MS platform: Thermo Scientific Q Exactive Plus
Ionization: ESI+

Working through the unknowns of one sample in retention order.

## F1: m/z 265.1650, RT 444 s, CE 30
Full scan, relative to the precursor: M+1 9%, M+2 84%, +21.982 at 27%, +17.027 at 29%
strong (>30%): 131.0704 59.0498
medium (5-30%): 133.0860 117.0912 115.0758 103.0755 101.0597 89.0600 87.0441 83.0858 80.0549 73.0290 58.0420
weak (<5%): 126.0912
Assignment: Tentatively 18-Crown-6, C1COCCOCCOCCOCCOCCO1 (C12H24O6, [M+H]+). Class: Organooxygen compounds. Confidence 0.61.
Structure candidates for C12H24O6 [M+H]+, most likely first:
  0.61 18-Crown-6, C1COCCOCCOCCOCCOCCO1
  0.12 1,3,6,9,12,15-hexaoxacyclooctadecane, C1COCCOCCOCCOCCOCOC1
  0.27 not listed
Assigned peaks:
  m/z 59.0498 C3H7O+
  m/z 73.0290 C3H5O2+
  m/z 83.0858 C6H11+
  m/z 87.0441 C4H7O2+
  m/z 89.0600 C4H9O2+
  m/z 101.0597 C5H9O2+
  m/z 103.0755 C5H11O2+
  m/z 115.0758 C6H11O2+
  m/z 117.0912 C6H13O2+
  m/z 131.0704 C6H11O3+

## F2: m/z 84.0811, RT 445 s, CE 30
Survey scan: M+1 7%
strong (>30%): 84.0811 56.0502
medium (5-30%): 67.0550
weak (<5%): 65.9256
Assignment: Composition C5H10N+; not identified further. This scan alone may not settle the call. Confidence 0.98.
Structure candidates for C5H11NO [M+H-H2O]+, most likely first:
  0.16 Prolinol, OCC1CCCN1
  0.84 not listed
Assigned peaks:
  m/z 56.0502 C3H6N+ (loss of C2H4)
  m/z 67.0550 C5H7+ (loss of NH3)
  m/z 84.0811 C5H10N+ (precursor)

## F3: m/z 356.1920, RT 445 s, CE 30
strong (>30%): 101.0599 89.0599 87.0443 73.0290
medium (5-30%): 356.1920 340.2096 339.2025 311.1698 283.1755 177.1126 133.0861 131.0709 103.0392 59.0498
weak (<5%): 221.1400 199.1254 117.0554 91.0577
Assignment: Likely formula C14H26O9 ([M+NH4]+, ion C14H30NO9+). This scan alone may not settle the call. Confidence 0.78. The spectrum may be mixed.
Assigned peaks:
  m/z 59.0498 C3H7O+
  m/z 73.0290 C3H5O2+
  m/z 87.0443 C4H7O2+
  m/z 89.0599 C4H9O2+
  m/z 101.0599 C5H9O2+
  m/z 103.0392 C4H7O3+
  m/z 131.0709 C6H11O3+
  m/z 177.1126 C8H17O4+
  m/z 283.1755 C12H27O7+ (loss of C2H3NO2)
  m/z 311.1698 C13H27O8+ (loss of CH3NO)
  m/z 356.1920 C14H30NO9+ (precursor)

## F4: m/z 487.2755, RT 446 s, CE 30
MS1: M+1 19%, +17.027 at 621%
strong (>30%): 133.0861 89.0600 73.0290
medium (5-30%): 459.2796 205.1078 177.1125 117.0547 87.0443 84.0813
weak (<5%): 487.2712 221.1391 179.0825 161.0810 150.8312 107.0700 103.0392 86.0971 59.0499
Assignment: Best ion formula, uncertain: C21H43O12+. Confidence 0.54.
Structure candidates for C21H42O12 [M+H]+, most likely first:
  0.14 O=COCCOCCOCCOCCOCCOCCOCCOCCOCCOCCO (in silico)
  0.86 not listed
Assigned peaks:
  m/z 59.0499 C3H7O+
  m/z 73.0290 C3H5O2+
  m/z 87.0443 C4H7O2+
  m/z 89.0600 C4H9O2+
  m/z 117.0547 C5H9O3+
  m/z 177.1125 C8H17O4+
  m/z 205.1078 C9H17O5+
  m/z 459.2796 C20H43O11+ (loss of CO)
  m/z 487.2712 C21H43O12+ (precursor)

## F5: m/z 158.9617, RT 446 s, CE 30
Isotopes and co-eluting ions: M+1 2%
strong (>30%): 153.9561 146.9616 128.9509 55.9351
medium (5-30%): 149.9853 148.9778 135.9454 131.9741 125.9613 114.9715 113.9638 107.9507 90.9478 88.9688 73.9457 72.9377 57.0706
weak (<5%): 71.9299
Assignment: Reads as inorganic or metal-containing ion. Confidence 0.80.

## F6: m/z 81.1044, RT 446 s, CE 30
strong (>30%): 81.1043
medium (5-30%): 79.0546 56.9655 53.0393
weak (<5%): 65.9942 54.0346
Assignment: Unassigned. The spectrum may be mixed.

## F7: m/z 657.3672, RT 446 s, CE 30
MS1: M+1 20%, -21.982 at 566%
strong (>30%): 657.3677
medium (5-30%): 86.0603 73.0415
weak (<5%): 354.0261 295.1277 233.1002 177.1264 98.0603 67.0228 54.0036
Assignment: Composition C28H58NaO15+; not identified further. This ion alone may not settle the call.

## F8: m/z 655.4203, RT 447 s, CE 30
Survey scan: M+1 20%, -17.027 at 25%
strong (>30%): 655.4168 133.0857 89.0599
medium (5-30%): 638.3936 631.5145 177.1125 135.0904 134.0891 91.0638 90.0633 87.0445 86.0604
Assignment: Mass differences fit NH3 to 638.3936. Small ions: 89.0599 C4H9O2+, 87.0445 C4H7O2+, 86.0604 C4H8NO+.
